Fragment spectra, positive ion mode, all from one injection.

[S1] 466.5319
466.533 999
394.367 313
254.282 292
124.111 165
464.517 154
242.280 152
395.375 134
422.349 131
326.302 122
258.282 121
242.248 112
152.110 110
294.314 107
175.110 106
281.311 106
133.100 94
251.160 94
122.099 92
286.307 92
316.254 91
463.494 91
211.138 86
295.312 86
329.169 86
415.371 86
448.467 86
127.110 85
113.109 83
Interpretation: Best ion formula, uncertain: C32H68N+. Retention time: 612 s.

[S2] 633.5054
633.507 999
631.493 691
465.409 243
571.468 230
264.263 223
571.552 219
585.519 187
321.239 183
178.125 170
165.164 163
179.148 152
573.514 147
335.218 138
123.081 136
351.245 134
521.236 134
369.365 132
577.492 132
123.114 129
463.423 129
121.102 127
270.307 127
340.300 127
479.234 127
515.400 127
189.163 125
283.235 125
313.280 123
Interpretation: Fragments with one fitting formula: 123.081 C8H11O+, 121.102 C9H13+. No confident formula. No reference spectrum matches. Retention time: 666 s.

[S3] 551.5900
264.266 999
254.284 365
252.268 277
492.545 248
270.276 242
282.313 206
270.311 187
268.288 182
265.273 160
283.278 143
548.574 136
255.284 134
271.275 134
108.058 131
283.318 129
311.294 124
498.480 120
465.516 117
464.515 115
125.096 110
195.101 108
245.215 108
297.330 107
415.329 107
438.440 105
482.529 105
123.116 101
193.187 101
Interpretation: Fragments with one fitting formula: 123.116 C9H15+. No confident formula. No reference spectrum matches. Retention time: 660 s.

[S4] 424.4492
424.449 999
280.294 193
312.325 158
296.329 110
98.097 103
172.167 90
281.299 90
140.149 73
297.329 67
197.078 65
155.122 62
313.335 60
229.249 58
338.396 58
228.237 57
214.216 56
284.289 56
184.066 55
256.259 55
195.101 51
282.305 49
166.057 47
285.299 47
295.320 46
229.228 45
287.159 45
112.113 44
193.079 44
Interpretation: Best ion formula, uncertain: C28H58NO+. A better scan would help confirm this. Retention time: 675 s.

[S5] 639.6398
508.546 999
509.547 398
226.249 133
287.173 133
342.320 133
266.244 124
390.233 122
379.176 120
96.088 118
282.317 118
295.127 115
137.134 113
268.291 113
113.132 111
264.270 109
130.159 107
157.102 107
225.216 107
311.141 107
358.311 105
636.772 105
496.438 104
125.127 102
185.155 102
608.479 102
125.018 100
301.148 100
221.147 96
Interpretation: Best ion formula, uncertain: C40H83N2O3+. This ion alone may not settle the call. Some main peaks are unassigned, so the spectrum may be mixed. Retention time: 618 s.

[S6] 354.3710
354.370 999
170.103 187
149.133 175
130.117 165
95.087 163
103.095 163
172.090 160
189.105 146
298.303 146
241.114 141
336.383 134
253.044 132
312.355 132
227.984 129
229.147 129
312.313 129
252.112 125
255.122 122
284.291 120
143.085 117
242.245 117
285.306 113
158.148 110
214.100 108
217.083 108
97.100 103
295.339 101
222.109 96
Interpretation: Best ion formula, uncertain: C23H48NO+. A better scan would help confirm this. Some main peaks are unassigned, so the spectrum may be mixed. Retention time: 639 s.

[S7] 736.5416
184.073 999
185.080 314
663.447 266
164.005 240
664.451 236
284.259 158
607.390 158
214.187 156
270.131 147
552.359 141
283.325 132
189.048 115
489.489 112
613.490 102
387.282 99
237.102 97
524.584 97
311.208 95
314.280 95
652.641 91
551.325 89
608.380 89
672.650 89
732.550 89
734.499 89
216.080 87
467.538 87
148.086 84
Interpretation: Tentatively the lipid PS O-33:0 (C39H78NO9P, [M+H]+). A better scan would help confirm this. Estimated probability 0.52. Retention time: 684 s.
Fragment ions: m/z 185.080 C9H13O4+; m/z 216.080 C16H10N+; m/z 270.131 C13H20NO5+; m/z 284.259 C17H34NO2+; m/z 613.490 C36H70O5P+; m/z 664.451 C34H67NO9P+ (loss of C5H12)

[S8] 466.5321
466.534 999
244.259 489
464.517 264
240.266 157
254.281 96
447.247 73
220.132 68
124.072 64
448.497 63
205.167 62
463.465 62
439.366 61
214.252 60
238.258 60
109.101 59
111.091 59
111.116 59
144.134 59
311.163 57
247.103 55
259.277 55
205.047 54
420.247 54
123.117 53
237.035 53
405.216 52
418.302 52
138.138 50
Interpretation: Best ion formula, uncertain: C32H68N+. Retention time: 621 s.

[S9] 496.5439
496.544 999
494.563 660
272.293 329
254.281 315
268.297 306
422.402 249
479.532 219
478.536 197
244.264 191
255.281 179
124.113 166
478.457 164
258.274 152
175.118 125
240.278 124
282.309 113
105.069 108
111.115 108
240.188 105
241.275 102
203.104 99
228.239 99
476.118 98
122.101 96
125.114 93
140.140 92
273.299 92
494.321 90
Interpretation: Precursor loses H2O to 478.536. Fragments with one fitting formula: 124.113 C8H14N+, 111.115 C8H15+. No confident formula. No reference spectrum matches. Retention time: 659 s.

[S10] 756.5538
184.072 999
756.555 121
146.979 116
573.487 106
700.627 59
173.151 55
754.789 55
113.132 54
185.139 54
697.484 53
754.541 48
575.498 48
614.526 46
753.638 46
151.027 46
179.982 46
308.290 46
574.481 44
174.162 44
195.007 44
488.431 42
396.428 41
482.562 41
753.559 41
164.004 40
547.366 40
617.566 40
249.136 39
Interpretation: C42H79NO8P+; most likely C42H78NO8P as [M+H]+. No structure assigned. Likely class: Glycerophospholipids. A better scan would help confirm this. Estimated probability 0.81. Retention time: 624 s.
Fragment ions: m/z 113.132 C8H17+; m/z 488.431 C28H58NO5+; m/z 573.487 C37H65O4+; m/z 574.481 C36H64NO4+; m/z 575.498 C37H67O4+; m/z 614.526 C36H73NO4P+; m/z 756.555 C42H79NO8P+ precursor

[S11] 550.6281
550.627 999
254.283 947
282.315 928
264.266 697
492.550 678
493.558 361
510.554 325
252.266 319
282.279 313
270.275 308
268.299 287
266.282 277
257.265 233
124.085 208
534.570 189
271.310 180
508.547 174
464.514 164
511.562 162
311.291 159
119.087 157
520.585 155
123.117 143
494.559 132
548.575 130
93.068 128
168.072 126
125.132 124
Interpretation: Best ion formula, uncertain: C38H80N+. A better scan would help confirm this. Retention time: 650 s.

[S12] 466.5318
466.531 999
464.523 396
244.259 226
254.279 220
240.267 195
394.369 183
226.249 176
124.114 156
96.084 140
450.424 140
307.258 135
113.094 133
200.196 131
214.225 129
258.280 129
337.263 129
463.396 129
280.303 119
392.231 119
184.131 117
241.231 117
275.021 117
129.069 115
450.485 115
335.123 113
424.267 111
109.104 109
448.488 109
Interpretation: Best ion formula, uncertain: C32H68N+. Some main peaks are unassigned, so the spectrum may be mixed. Retention time: 607 s.

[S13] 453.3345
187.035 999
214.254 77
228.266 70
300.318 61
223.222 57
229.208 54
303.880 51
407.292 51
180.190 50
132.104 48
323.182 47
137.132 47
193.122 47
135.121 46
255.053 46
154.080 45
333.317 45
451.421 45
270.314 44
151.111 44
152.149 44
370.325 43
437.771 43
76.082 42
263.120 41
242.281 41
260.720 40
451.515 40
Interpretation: Best ion formula, uncertain: C30H45O3+. Retention time: 623 s.

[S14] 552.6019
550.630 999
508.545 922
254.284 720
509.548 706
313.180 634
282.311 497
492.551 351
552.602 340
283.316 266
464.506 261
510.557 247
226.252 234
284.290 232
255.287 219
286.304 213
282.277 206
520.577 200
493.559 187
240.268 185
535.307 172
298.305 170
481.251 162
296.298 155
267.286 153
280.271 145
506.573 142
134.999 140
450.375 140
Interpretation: Precursor loses CH4O to 520.577, C3H6 to 510.557. No confident formula. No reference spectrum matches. Retention time: 614 s.

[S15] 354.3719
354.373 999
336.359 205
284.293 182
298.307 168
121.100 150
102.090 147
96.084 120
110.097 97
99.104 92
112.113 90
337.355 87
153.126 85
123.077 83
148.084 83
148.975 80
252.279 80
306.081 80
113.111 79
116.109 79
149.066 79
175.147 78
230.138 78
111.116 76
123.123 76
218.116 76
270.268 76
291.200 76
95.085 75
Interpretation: Best ion formula, uncertain: C23H48NO+. Retention time: 648 s.

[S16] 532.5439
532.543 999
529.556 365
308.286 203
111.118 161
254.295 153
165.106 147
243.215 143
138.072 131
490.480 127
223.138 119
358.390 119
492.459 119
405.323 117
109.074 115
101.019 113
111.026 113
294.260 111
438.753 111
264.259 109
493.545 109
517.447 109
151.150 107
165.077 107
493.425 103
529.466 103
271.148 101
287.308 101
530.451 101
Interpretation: Best ion formula, uncertain: C34H71NNaO+. This ion alone may not settle the call. Some main peaks are unassigned, so the spectrum may be mixed. Retention time: 674 s.

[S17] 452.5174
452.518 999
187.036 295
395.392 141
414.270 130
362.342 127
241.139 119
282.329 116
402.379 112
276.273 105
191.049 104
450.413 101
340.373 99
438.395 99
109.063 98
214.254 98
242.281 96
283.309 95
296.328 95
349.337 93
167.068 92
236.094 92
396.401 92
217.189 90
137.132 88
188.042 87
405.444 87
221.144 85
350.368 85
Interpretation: Best ion formula, uncertain: C31H66N+. A better scan would help confirm this. Retention time: 612 s.

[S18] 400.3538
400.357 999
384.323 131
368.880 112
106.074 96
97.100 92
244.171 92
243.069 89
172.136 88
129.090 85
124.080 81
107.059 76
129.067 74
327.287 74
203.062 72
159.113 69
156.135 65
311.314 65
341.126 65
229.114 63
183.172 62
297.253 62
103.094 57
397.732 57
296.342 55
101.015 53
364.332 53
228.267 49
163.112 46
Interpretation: Best ion formula, uncertain: C27H46NO+. A better scan would help confirm this. Retention time: 654 s.

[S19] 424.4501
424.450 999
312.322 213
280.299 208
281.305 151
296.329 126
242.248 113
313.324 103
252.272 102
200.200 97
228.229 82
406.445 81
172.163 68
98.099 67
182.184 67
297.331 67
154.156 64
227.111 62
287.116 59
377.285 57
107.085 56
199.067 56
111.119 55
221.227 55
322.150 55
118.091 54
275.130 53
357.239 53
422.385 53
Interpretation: Best ion formula, uncertain: C28H58NO+. A better scan would help confirm this. Retention time: 673 s.

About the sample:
Organism: Homo sapiens
MS platform: maXis
Clinical group: cystic fibrosis
Dose: pH 5
Material: cystic fibrosis sputum
Treatment: culture in medium at set pH
Title: WinCF pH Experiment Dec 2015
